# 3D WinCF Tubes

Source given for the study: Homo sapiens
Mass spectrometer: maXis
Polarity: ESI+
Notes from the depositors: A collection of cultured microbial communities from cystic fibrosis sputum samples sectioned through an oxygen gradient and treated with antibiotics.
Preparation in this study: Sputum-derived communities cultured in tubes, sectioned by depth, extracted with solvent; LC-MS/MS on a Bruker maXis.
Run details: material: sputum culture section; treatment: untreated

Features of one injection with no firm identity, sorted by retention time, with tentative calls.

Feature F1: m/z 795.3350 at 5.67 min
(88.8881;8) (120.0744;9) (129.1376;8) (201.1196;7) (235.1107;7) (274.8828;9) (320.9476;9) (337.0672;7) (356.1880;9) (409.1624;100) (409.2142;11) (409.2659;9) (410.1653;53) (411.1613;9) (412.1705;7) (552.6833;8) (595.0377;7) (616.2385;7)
Best ion formula, uncertain: C44H52NaO12+. Another ion of the same compound would help confirm this. Confidence 0.67.

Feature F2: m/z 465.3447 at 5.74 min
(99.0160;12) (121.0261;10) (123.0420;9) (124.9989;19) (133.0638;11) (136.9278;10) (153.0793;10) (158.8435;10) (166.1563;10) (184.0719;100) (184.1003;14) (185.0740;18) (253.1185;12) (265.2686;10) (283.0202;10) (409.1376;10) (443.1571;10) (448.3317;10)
Best ion formula, uncertain: C23H50N2O5P+. Confidence 0.57.

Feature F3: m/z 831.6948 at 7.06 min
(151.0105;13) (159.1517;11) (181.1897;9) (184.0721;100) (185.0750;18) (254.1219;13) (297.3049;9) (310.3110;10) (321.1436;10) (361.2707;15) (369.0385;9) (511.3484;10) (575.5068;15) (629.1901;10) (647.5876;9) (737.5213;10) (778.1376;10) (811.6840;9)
A weak lead: SM 42:0;O4, C47H97N2O8P, [M+H-H2O]+. Confidence 0.57.

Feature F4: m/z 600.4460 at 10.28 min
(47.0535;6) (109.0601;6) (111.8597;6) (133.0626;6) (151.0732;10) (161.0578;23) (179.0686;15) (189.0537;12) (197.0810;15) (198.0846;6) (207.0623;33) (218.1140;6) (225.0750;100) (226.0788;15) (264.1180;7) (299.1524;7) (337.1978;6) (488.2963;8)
Ion C33H62NO8+, likely [M+NH4]+ of C33H58O8; structure open. Confidence 0.77.

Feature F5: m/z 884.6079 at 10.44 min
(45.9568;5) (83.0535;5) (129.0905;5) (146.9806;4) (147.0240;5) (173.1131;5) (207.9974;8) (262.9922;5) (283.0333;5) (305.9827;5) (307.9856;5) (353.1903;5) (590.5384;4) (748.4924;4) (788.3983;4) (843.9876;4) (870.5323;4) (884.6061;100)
Likely the lipid Hex2Cer 34:1;O2 (C46H87NO13, [M+Na]+). Another ion of the same compound would help confirm this. Confidence 0.81.

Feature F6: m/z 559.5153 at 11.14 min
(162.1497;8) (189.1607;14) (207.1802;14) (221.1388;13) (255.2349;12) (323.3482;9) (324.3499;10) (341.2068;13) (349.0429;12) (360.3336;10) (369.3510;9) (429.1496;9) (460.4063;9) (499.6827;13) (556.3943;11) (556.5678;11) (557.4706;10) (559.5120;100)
Best ion formula, uncertain: C34H68N2NaO2+. Another ion of the same compound would help confirm this.

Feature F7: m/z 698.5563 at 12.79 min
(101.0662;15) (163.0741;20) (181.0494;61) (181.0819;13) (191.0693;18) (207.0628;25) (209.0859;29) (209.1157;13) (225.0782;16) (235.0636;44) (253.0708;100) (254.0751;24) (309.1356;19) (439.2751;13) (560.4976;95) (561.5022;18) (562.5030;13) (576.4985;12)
Best ion formula, uncertain: C40H76NO8+.
